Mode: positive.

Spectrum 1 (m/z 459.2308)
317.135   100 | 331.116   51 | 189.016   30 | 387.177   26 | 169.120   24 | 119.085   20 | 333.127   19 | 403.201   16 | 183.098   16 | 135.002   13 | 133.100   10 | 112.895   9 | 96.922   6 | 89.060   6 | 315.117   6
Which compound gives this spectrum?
By mass alone: 119.085 C9H11+, 89.060 C4H9O2+. The spectrum may be mixed. RT 63 s. CE 25.

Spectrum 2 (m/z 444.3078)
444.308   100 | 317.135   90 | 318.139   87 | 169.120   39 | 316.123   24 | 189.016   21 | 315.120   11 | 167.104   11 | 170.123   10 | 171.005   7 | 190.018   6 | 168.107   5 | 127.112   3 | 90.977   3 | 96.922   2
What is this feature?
Ion formula probably C22H47KNO5+. This ion alone may not settle the call. RT 65 s. CE 25.

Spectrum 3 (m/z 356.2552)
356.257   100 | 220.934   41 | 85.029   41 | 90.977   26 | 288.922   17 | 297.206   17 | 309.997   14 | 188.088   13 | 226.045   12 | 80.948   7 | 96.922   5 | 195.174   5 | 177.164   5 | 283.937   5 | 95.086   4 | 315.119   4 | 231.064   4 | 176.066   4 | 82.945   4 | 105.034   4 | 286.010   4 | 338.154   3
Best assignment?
By mass alone: 95.086 C7H11+, 85.029 C4H5O2+. RT 65 s. CE 25.

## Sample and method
Organism or sample type: Homo sapiens
Mass spectrometer: ABI Sciex 6600 TripleTOF
Material: Cultured cells
Strain: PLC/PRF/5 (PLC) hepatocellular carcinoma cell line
Genotype: wild type
Run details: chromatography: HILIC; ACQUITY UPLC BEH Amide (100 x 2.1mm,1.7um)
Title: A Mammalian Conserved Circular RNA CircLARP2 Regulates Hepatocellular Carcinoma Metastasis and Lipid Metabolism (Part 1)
